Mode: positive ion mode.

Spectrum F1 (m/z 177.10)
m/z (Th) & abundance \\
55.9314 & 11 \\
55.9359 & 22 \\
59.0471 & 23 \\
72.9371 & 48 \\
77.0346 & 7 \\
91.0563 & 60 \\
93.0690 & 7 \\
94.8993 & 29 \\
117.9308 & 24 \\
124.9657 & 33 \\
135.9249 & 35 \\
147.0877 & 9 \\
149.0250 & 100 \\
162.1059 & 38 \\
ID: Likely inorganic or metal-containing ion. This scan alone may not settle the call. tR 473 s.

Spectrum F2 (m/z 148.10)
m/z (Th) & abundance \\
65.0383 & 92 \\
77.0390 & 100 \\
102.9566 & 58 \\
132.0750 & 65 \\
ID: Likely inorganic or metal-containing ion. This scan alone may not settle the call. tR 475 s.

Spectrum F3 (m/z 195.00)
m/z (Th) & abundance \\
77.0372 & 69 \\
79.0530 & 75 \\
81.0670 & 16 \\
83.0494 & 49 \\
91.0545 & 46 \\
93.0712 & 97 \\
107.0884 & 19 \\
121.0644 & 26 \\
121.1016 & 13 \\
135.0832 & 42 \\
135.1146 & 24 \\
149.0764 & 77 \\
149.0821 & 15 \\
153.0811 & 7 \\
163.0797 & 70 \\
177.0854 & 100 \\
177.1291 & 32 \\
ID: Unassigned. tR 473 s.

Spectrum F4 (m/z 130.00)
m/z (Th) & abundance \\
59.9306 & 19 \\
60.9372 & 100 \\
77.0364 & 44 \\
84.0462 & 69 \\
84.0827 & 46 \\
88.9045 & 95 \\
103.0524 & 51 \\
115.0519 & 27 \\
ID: Likely inorganic or metal-containing ion. tR 473 s.

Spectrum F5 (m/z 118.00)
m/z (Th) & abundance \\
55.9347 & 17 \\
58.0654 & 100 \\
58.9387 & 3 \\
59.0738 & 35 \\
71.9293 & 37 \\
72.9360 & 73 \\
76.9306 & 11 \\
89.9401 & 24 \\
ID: Likely inorganic or metal-containing ion. tR 473 s.

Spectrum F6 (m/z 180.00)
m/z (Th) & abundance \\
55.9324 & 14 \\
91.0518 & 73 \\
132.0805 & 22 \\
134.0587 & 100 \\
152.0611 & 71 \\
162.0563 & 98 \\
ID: Likely inorganic or metal-containing ion. This scan alone may not settle the call. tR 473 s.

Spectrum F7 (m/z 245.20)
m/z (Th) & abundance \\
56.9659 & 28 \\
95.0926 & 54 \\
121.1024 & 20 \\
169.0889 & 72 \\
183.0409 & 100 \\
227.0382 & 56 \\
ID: Likely inorganic or metal-containing ion. This scan alone may not settle the call. tR 474 s.

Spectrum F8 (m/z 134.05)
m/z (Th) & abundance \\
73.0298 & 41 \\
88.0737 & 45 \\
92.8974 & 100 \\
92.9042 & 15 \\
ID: Likely inorganic or metal-containing ion. This scan alone may not settle the call. tR 475 s.

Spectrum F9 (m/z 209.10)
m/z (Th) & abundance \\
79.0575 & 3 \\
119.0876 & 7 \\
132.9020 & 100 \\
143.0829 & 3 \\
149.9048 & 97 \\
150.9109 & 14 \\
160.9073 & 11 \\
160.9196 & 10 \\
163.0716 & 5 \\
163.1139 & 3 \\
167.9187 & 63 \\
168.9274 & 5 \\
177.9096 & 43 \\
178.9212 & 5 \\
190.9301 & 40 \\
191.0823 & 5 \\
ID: Likely inorganic or metal-containing ion. tR 474 s.

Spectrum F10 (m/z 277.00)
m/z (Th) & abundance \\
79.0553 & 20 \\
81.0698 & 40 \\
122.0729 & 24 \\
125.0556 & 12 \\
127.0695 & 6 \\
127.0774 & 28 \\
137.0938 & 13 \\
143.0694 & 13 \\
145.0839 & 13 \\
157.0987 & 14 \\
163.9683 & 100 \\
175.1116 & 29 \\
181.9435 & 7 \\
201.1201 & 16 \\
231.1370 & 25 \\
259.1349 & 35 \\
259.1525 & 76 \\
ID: Likely inorganic or metal-containing ion. This scan alone may not settle the call. tR 473 s.

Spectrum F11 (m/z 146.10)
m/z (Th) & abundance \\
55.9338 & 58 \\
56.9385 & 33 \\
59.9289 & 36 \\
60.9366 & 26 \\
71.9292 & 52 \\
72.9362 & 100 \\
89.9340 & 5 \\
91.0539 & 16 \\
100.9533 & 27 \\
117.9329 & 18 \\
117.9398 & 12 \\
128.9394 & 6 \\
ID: Likely inorganic or metal-containing ion. tR 475 s.

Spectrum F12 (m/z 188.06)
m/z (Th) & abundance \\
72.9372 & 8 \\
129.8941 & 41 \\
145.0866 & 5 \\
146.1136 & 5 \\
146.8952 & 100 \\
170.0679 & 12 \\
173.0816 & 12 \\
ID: Likely inorganic or metal-containing ion. This scan alone may not settle the call. tR 474 s.

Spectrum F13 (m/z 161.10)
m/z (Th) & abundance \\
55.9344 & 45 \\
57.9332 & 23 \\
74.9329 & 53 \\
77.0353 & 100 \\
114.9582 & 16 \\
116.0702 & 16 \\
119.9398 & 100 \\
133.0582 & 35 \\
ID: Likely inorganic or metal-containing ion. This scan alone may not settle the call. tR 475 s.

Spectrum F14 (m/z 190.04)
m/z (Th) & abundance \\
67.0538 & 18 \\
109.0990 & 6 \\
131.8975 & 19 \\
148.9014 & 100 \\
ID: Likely inorganic or metal-containing ion. This scan alone may not settle the call. tR 474 s.

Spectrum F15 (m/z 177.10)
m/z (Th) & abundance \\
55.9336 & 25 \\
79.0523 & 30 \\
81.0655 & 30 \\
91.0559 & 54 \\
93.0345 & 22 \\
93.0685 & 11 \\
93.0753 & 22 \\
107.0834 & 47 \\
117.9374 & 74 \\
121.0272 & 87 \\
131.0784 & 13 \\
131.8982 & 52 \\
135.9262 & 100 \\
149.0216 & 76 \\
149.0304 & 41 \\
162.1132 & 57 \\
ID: Likely inorganic or metal-containing ion. This scan alone may not settle the call. tR 475 s.

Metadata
Organism: Mus musculus
Mass spectrometer: ABI Sciex 5600 TripleTOF
Genotype: Ahr heterozygous (Ahr+/-)
Treatment: none (chow diet)
Material: serum
Run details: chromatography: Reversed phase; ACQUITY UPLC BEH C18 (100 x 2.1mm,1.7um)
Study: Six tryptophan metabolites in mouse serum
